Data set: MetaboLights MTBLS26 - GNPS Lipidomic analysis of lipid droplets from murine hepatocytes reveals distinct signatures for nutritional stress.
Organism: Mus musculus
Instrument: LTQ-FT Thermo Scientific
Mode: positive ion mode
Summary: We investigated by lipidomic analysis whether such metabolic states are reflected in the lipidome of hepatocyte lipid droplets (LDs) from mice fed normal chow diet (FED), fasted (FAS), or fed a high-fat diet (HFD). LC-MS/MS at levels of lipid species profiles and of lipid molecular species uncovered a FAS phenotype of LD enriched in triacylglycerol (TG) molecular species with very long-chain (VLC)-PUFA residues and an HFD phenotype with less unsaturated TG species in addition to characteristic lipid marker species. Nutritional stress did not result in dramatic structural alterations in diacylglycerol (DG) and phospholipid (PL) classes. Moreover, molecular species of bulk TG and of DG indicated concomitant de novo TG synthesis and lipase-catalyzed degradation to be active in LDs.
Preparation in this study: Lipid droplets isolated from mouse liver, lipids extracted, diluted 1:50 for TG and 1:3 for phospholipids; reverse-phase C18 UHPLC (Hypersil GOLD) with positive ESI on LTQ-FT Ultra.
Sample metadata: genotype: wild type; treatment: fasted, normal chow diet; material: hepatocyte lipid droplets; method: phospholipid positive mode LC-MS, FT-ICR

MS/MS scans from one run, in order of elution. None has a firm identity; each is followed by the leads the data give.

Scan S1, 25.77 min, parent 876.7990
577.472:100.00
603.451:66.99
859.558:29.93
575.465:7.09
579.493:6.02 <C36H67O5+>
602.567:5.94 <C36H76NO5+>
576.471:3.34
578.530:2.65
841.614:2.50
ID: Tentative composition C55H106NO6+. This scan alone may not settle the call. (p = 0.69)

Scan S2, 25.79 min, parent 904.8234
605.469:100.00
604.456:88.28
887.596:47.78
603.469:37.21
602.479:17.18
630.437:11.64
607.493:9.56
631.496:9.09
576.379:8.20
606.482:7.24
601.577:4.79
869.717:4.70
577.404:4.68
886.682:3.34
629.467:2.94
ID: Tentative composition C57H108NO6+. The selected precursor is its M+2 isotope peak.

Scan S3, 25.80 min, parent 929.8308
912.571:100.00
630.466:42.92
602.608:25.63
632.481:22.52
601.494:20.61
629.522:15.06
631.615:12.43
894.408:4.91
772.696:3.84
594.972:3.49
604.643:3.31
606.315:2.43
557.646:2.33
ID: Tentative composition C59H110NO6+. The selected precursor is its M+1 isotope peak.

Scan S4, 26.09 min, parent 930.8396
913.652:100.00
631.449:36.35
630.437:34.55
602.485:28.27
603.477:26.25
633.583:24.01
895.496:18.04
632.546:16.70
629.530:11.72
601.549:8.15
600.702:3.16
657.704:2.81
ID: Tentative composition C59H112NO6+. This scan alone may not settle the call. Much of the strong signal is not assigned to this ion.

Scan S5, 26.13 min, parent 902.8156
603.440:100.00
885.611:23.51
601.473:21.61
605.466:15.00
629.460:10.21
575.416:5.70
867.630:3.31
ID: Tentative composition C57H108NO6+. This scan alone may not settle the call. Much of the strong signal is not assigned to this ion.

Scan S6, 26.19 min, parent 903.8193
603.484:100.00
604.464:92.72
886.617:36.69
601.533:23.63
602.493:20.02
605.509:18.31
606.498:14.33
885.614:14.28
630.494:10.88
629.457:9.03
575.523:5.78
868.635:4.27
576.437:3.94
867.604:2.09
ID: Tentative composition C57H108NO6+. The selected precursor is its M+1 isotope peak. (p = 0.76)

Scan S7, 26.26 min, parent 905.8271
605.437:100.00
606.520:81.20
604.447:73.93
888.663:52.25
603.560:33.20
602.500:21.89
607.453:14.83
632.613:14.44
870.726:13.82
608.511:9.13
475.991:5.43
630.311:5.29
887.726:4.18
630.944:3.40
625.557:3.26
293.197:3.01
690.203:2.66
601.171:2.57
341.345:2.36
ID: Tentative composition C57H110NO6+. The selected precursor is its M+1 isotope peak.

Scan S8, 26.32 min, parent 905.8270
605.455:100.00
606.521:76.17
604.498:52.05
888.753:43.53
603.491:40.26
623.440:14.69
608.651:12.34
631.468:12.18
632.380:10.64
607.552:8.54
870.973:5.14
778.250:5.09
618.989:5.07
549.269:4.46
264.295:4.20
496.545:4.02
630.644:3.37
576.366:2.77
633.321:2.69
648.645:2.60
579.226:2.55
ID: Tentative composition C57H110NO6+. The selected precursor is its M+1 isotope peak.

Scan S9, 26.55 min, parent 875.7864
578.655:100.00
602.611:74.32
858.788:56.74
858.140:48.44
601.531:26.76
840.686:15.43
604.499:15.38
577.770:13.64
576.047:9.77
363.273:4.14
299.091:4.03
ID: Tentative composition C55H104NO6+. The selected precursor is its M+1 isotope peak.

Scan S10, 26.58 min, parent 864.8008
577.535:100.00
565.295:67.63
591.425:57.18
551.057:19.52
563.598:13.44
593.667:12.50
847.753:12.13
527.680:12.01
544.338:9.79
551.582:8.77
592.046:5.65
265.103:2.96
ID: Tentative composition C54H106NO6+. This scan alone may not settle the call. Much of the strong signal is not assigned to this ion.

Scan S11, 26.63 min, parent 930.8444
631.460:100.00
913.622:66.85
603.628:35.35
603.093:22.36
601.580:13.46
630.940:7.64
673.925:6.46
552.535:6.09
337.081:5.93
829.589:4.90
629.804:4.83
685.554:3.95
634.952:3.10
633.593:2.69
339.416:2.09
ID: Tentative composition C59H112NO6+. This scan alone may not settle the call. Much of the strong signal is not assigned to this ion.

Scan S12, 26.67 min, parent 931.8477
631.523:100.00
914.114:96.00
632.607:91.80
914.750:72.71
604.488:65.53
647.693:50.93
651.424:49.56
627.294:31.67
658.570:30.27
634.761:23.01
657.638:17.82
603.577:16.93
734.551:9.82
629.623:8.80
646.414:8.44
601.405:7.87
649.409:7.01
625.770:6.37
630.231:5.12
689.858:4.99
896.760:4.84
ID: Tentative composition C59H112NO6+. The selected precursor is its M+1 isotope peak. (p = 0.77)

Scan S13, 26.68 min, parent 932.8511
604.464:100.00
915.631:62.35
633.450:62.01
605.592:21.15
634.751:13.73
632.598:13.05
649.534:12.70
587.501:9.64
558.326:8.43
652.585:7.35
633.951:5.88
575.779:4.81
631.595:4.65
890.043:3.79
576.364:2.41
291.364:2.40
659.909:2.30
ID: Tentative composition C59H112NO6+.

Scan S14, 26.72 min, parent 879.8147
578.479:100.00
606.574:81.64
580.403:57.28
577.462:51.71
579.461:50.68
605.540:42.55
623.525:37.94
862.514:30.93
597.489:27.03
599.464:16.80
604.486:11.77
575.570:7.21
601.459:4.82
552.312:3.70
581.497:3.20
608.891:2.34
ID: Tentative composition C55H108NO6+. The selected precursor is its M+1 isotope peak.

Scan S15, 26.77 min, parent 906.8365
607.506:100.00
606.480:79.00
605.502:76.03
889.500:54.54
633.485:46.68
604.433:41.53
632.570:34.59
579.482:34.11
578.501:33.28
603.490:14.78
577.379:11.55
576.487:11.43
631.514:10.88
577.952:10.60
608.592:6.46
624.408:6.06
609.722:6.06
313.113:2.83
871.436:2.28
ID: Tentative composition C57H110NO6+. The selected precursor is its M+2 isotope peak.

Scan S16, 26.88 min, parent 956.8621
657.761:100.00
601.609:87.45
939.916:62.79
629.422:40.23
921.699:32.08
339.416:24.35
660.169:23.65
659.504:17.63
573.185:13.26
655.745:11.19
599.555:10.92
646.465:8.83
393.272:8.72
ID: Tentative composition C61H114NO6+. This scan alone may not settle the call. Much of the strong signal is not assigned to this ion.

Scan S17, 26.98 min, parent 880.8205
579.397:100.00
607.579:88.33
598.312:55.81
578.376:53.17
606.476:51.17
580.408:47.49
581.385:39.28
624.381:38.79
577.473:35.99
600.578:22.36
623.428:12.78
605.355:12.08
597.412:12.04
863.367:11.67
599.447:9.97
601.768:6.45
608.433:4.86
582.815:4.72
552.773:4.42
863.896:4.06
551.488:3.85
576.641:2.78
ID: Tentative composition C55H108NO6+. The selected precursor is its M+2 isotope peak.

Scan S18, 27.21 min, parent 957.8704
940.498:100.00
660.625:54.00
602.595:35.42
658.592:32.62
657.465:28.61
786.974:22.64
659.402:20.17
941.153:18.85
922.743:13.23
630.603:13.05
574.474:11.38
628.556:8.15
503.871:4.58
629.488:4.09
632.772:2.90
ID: Tentative composition C61H114NO6+. The selected precursor is its M+1 isotope peak.

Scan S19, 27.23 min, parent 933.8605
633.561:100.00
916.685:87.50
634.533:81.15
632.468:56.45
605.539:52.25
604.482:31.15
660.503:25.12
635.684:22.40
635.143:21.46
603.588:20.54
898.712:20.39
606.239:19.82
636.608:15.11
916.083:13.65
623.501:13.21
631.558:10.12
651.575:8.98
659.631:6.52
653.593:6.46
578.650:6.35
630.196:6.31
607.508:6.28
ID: Tentative composition C59H114NO6+. The selected precursor is its M+1 isotope peak.

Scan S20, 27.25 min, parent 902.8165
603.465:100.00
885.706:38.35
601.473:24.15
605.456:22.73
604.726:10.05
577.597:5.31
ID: Ion formula C57H108NO6+; adduct and structure open. Much of the strong signal is not assigned to this ion.

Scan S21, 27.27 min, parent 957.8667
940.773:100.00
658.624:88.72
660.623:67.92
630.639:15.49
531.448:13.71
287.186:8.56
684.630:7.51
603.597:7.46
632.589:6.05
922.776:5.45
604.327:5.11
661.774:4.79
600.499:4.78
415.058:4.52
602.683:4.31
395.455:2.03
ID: Tentative composition C61H114NO6+. The selected precursor is its M+1 isotope peak. (p = 0.69)

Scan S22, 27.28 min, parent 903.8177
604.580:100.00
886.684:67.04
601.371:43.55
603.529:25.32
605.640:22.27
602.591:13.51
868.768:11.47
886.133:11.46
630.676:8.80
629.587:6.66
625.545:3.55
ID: Tentative composition C57H108NO6+.
